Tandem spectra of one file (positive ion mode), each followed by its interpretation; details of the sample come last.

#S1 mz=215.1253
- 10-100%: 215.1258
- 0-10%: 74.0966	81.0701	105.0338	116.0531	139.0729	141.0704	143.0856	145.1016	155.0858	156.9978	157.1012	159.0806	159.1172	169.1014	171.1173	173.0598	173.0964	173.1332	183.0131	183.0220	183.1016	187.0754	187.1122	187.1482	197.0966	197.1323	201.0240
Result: Ion formula probably C9H20NaO4+. This ion alone may not settle the call. Retention time: 11.7 min.

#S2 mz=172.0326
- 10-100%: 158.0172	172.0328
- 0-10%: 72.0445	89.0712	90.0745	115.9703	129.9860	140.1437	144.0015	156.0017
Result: Likely metal adduct ion. Retention time: 11.8 min.

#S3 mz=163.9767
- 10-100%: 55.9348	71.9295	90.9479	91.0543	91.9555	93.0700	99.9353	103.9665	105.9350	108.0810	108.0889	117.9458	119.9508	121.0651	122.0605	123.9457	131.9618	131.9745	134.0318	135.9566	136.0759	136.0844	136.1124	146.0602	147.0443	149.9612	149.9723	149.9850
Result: Likely inorganic or metal-containing ion. Retention time: 11.7 min.

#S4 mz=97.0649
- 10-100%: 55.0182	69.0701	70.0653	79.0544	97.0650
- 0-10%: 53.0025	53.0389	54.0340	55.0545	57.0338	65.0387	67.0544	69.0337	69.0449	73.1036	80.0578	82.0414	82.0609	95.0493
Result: Mass differences fit H2O to 79.0544, CO to 69.0701, CH2O to 67.0544, C3H6 to 55.0182. Low-mass fragments fit 95.0493 C6H7O+, 79.0544 C6H7+, 69.0701 C5H9+, 69.0449 C3H5N2+, 69.0337 C4H5O+, 67.0544 C5H7+, 57.0338 C3H5O+, 55.0545 C4H7+, 55.0182 C3H3O+. No confident formula. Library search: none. Retention time: 11.8 min.

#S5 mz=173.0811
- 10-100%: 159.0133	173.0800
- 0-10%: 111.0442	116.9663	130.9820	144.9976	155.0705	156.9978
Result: Composition C8H13O4+; not identified further. May be an in-source fragment. Some main peaks are unassigned, so the spectrum may be mixed. Retention time: 11.7 min.

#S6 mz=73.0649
- 10-100%: 55.0546 [C4H7+ loss of H2O]	73.0650 [precursor]
- 0-10%: 53.0025	53.0390	58.0416
Result: Likely formula C4H8O ([M+H]+, ion C4H9O+). Class: Organooxygen compounds. Retention time: 11.8 min.
Ranked candidates for C4H8O [M+H]+: Butanone, CCC(C)=O (47%); 2-methylpropanal, CC(C)C=O (11%); not listed (42%)

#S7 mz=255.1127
- 10-100%: 87.0443 [C4H7O2+]	169.0763 [C11H9N2+ loss of C4H6O2]	255.1130 [precursor]
- 0-10%: 98.9844	121.0648	155.1179	195.1171	195.1384	199.1118	213.0911	213.1270	225.0421	227.1070	237.1485	237.1613	241.0729
Result: Ion formula probably C15H15N2O2+. Retention time: 11.8 min.

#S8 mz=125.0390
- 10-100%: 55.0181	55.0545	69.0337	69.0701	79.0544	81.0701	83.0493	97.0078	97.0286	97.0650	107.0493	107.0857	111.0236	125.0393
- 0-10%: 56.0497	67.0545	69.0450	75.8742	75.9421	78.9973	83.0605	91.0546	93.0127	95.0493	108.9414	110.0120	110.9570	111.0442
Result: Mass differences fit C2H4 to 97.0078. No confident formula. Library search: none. Retention time: 11.6 min.

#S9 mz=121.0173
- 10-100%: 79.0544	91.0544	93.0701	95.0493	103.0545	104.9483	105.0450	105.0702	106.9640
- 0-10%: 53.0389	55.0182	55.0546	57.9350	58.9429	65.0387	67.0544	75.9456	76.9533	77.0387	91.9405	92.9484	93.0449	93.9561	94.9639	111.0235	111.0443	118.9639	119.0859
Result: No confident formula. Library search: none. Retention time: 11.8 min.

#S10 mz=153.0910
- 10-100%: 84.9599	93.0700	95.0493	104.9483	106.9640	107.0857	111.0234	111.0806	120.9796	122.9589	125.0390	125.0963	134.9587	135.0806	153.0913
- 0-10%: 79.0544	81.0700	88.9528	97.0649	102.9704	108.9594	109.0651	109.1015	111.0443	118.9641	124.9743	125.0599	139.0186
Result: Composition C9H13O2+; not identified further. Retention time: 11.8 min.

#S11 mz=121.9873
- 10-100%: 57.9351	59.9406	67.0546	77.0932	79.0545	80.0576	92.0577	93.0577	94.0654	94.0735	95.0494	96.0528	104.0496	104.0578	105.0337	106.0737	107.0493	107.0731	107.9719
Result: No confident formula. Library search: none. Retention time: 11.7 min.

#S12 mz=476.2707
- 10-100%: 89.0599 [C4H9O2+]	103.0392 [C4H7O3+]	133.0862 [C6H13O3+]	145.0862 [C7H13O3+]
- 0-10%: 57.0338	59.0493	87.0442 [C4H7O2+]	99.0443 [C5H7O2+]	101.0599 [C5H9O2+]	107.0704	131.0704	147.0654 [C6H11O4+]	163.0968	177.1124 [C8H17O4+]
Result: Likely formula C19H38O12 ([M+NH4]+, ion C19H42NO12+). Retention time: 11.7 min.

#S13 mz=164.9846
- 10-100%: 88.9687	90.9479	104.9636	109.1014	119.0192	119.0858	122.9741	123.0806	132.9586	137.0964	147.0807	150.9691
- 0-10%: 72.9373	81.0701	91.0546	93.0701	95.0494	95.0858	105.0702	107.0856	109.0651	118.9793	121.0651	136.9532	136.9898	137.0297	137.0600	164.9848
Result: Probably not a sample metabolite as such: iron adduct ion, FeC3H9O4+. This scan alone may not settle the call. Retention time: 11.8 min.

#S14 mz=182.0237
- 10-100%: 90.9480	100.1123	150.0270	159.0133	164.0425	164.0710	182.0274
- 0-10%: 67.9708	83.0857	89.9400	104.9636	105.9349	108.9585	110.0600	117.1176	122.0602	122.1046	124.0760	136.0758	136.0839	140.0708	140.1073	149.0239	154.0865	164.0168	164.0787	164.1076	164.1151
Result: Probably not a sample metabolite as such: iron adduct ion, FeC4H14O4+. This scan alone may not settle the call. Retention time: 11.8 min.

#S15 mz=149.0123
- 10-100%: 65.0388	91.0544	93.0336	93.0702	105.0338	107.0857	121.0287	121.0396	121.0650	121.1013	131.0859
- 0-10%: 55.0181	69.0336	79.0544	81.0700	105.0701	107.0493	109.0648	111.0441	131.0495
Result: No confident formula. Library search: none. Retention time: 11.8 min.

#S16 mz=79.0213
- 10-100%: 61.0109 [C2H5S+ loss of H2O]	63.9979	79.0213 [precursor]
- 0-10%: 62.0187	62.9901
Result: C2H6OS, seen as [M+H]+; assigned to Dimethyl sulfoxide, C[S+](C)[O-]. Retention time: 11.7 min.
Ranked candidates for C2H6OS [M+H]+: Dimethyl sulfoxide, C[S+](C)[O-] (90%); not listed (10%)

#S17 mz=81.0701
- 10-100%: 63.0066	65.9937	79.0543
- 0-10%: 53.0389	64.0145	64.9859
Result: Composition C6H9+; not identified further. May be an in-source fragment. Retention time: 11.8 min.

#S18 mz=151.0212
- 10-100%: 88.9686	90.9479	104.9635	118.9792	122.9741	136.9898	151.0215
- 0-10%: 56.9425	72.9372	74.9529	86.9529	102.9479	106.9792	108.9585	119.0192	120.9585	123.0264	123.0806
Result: Ion formula probably C8H7OS+. May be an in-source fragment. Some main peaks are unassigned, so the spectrum may be mixed. Retention time: 11.8 min.

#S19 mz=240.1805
- 10-100%: 59.0494 [C3H7O+]	103.0756 [C5H11O2+]	127.0126	147.1019 [C7H15O3+ loss of C3H11NO2]	154.0324	172.1085	180.1213	181.0596	209.0547	222.0860	226.0555
- 0-10%: 67.0544 [C5H7+]	85.9117	89.0598 [C4H9O2+]	95.0496 [C6H7O+]	112.0219	164.1074	194.1177	207.9934	222.0945	222.1126	222.9104
Result: Tentatively Tetraglyme, COCCOCCOCCOCCOC (C10H22O5, [M+NH4]+). This scan alone may not settle the call. Retention time: 11.8 min.
Ranked candidates for C10H22O5 [M+NH4]+: Tetraglyme, COCCOCCOCCOCCOC (54%); not listed (46%)

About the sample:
Acquired on: Q Exactive HF
Study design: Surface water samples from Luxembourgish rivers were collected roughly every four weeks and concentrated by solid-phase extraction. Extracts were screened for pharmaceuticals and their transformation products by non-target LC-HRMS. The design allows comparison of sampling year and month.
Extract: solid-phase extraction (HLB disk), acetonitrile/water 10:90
Setting: river, Luxembourg monitoring
Method: LC-HRMS Q Exactive HF, positive mode
Material: river surface water
Title: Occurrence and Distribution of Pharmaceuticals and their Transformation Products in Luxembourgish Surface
